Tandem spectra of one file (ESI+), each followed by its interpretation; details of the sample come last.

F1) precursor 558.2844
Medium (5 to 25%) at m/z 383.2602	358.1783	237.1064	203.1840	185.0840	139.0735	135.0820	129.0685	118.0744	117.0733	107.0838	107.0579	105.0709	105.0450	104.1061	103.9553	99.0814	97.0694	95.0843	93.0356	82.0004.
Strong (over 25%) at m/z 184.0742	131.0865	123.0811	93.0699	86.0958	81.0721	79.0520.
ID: By mass alone: 131.0865 C10H11+, 123.0811 C8H11O+, 105.0709 C8H9+, 104.1061 C5H14NO+, 99.0814 C6H11O+, 93.0699 C7H9+, 86.0958 C5H12N+. RT = 2.8 min

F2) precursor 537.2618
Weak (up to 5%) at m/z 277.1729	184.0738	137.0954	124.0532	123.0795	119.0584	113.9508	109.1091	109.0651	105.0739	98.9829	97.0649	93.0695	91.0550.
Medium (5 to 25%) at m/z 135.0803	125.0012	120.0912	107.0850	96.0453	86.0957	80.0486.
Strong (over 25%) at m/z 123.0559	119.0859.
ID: By mass alone: 119.0859 C9H11+, 107.0850 C8H11+, 96.0453 C5H6NO+, 86.0957 C5H12N+. RT = 2.8 min

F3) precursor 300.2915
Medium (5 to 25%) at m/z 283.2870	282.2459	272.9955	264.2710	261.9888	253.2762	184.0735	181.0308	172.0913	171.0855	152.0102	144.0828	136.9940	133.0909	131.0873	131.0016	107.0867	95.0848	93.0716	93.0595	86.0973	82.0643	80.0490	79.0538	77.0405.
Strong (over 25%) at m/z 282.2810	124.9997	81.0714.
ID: Ion formula probably C18H38NO2+. RT = 2.9 min

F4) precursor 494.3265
Weak (up to 5%) at m/z 476.3156	265.1948	237.1084	185.0810	157.1010 [C12H13+]	126.0249	124.0834	123.0806 [C8H11O+]	121.1013 [C9H13+]	85.1047	81.0321.
Medium (5 to 25%) at m/z 494.3249 [precursor]	492.3706	144.0999	143.0123	105.0712	98.9833 [H4O4P+]	95.0872	93.0712	91.0538 [C7H7+]	87.1012	84.0825	79.0551 [C6H7+].
Strong (over 25%) at m/z 184.0761	125.0007	104.1081 [C5H14NO+]	86.0963 [C5H12N+]	85.0285 [C4H5O2+].
ID: Tentatively the lipid LPC 16:1 (C24H48NO7P, [M+H]+). RT = 2.9 min

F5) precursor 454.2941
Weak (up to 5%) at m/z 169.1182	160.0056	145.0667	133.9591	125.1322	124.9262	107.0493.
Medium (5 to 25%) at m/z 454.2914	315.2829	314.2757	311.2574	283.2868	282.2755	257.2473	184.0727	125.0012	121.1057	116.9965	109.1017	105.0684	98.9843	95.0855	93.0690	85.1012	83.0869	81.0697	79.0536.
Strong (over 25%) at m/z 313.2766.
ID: Ion formula C21H45NO7P+; adduct and structure open. RT = 2.9 min

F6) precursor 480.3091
Weak (up to 5%) at m/z 462.2971 [C23H45NO6P+ loss of H2O]	266.2634	265.2530 [C18H33O+]	98.1059	87.0995.
Medium (5 to 25%) at m/z 480.3113 [precursor]	340.2971	337.2687	308.2968 [C20H38NO+]	166.0577	135.1173 [C10H15+]	124.0167 [C2H7NO3P+]	121.1029	109.1015 [C8H13+]	105.0699 [C8H9+]	104.1073 [C5H14NO+]	99.0659	98.9845 [H4O4P+]	97.1009 [C7H13+]	95.0863 [C7H11+]	93.0693 [C7H9+]	86.0966 [C5H12N+]	83.0844 [C6H11+]	81.0690 [C6H9+]	79.0539 [C6H7+].
Strong (over 25%) at m/z 339.2919	184.0747	125.0006.
ID: Ion formula C23H47NO7P+; adduct and structure open. Class: Glycerophospholipids. RT = 3.0 min

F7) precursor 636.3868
Weak (up to 5%) at m/z 104.1073 [C5H14NO+]	98.9839.
Medium (5 to 25%) at m/z 185.0776.
Strong (over 25%) at m/z 184.0741	124.9998	86.0961 [C5H12N+].
ID: Ion formula probably C31H59NO10P+. RT = 3.1 min

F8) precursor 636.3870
Weak (up to 5%) at m/z 636.3881 [precursor]	185.0761	104.1060	98.9848.
Strong (over 25%) at m/z 184.0737	124.9998	86.0960 [C5H12N+].
ID: Ion formula probably C31H59NO10P+. RT = 3.1 min

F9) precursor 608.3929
Weak (up to 5%) at m/z 608.3882 [precursor]	606.3762	143.0114	104.1076	98.9840 [H4O4P+]	81.0338.
Medium (5 to 25%) at m/z 185.0772.
Strong (over 25%) at m/z 184.0742	125.0001	86.0962 [C5H12N+].
ID: Tentatively the lipid PC 22:1;O (C30H58NO9P, [M+H]+). RT = 3.1 min

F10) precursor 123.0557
Weak (up to 5%) at m/z 119.9623	98.9433	81.0505.
Medium (5 to 25%) at m/z 96.0444 [C5H6NO+ loss of HCN]	78.0345 [C5H4N+ loss of CH3NO].
Strong (over 25%) at m/z 123.0560 [precursor]	80.0494 [C5H6N+ loss of HNCO].
ID: Likely Nicotinamide, NC(=O)c1cccnc1 (C6H6N2O, [M+H]+). Class: Pyridines and derivatives. RT = 3.2 min.
Ranked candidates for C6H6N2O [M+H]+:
Nicotinamide, NC(=O)c1cccnc1: 0.90
other: 0.10

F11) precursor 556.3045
Medium (5 to 25%) at m/z 418.3046	416.2923 [C22H43NO4P+]	413.2691	184.0711	159.1174 [C12H15+]	145.1027	135.1166 [C10H15+]	133.0992	132.0883	121.1013 [C9H13+]	117.0691 [C9H9+]	115.0538 [C9H7+]	107.0862 [C8H11+]	105.0452	95.0484 [C6H7O+]	92.0588	86.0959 [C5H12N+]	83.0480 [C5H7O+].
Strong (over 25%) at m/z 417.3008 [C26H41O4+]	415.2832 [C26H39O4+]	131.0863 [C10H11+]	119.0861 [C9H11+]	105.0701 [C8H9+]	95.0851 [C7H11+]	93.0702 [C7H9+]	91.0542 [C7H7+]	81.0693 [C6H9+]	79.0540 [C6H7+].
ID: Ion formula C28H47NO8P+; adduct and structure open. Class: Glycerophospholipids. A better scan would help confirm this. RT = 3.2 min

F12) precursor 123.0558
Weak (up to 5%) at m/z 106.0347	78.0348 [C5H4N+ loss of CH3NO].
Medium (5 to 25%) at m/z 96.0451 [C5H6NO+ loss of HCN].
Strong (over 25%) at m/z 123.0554 [precursor]	80.0496 [C5H6N+ loss of HNCO].
ID: Likely Nicotinamide, NC(=O)c1cccnc1 (C6H6N2O, [M+H]+). Class: Pyridines and derivatives. A better scan would help confirm this. RT = 3.2 min.
Ranked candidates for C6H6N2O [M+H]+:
Nicotinamide, NC(=O)c1cccnc1: 0.79
other: 0.21

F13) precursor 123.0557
Medium (5 to 25%) at m/z 96.0447 [C5H6NO+ loss of HCN]	95.0604 [C5H7N2+ loss of CO]	79.0411	78.0347 [C5H4N+ loss of CH3NO].
Strong (over 25%) at m/z 123.0555 [precursor]	80.0496 [C5H6N+ loss of HNCO].
ID: Likely Nicotinamide, NC(=O)c1cccnc1 (C6H6N2O, [M+H]+). Class: Pyridines and derivatives. RT = 3.2 min.
Ranked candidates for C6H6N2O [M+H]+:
Nicotinamide, NC(=O)c1cccnc1: 0.89
other: 0.11

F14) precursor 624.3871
Weak (up to 5%) at m/z 624.3873 [precursor]	341.3061	143.0097	104.1065 [C5H14NO+]	98.9837 [H4O4P+].
Medium (5 to 25%) at m/z 185.0767.
Strong (over 25%) at m/z 184.0735	125.0001	86.0963 [C5H12N+].
ID: Tentatively the lipid PC 22:1;O2 (C30H58NO10P, [M+H]+). RT = 3.3 min

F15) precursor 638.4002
Weak (up to 5%) at m/z 638.3965 [precursor]	341.3064 [C21H41O3+]	104.1059	98.9847	81.0699.
Medium (5 to 25%) at m/z 185.0778.
Strong (over 25%) at m/z 184.0738	124.9999	86.0964 [C5H12N+].
ID: Tentatively the lipid PC 23:1;O2 (C31H60NO10P, [M+H]+). RT = 3.3 min

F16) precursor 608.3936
Weak (up to 5%) at m/z 85.0296.
Medium (5 to 25%) at m/z 608.3919	185.0778	98.9839 [H4O4P+].
Strong (over 25%) at m/z 184.0741	125.0004	86.0966 [C5H12N+].
ID: Tentatively the lipid PC 22:1;O (C30H58NO9P, [M+H]+). RT = 3.3 min

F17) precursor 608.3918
Weak (up to 5%) at m/z 608.3938 [precursor]	143.0123	104.1063	98.9843	87.0992	85.0280.
Medium (5 to 25%) at m/z 185.0759.
Strong (over 25%) at m/z 184.0740	124.9999	86.0962 [C5H12N+].
ID: Tentatively the lipid PC 22:1;O (C30H58NO9P, [M+H]+). RT = 3.3 min

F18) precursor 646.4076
Weak (up to 5%) at m/z 185.0769	104.1072	98.9836	87.1009.
Strong (over 25%) at m/z 184.0738	124.9999	86.0963 [C5H12N+].
ID: Ion formula probably C33H61NO9P+. RT = 3.3 min

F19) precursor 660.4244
Weak (up to 5%) at m/z 660.4243 [precursor]	185.0795	104.1074	98.9832	87.1003.
Strong (over 25%) at m/z 184.0742	125.0005	86.0963 [C5H12N+].
ID: Tentatively the lipid PC 26:2;O2 (C34H64NO10P, [M+H-H2O]+). RT = 3.4 min

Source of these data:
Organism or sample type: Mus musculus
Acquired on: maXis
This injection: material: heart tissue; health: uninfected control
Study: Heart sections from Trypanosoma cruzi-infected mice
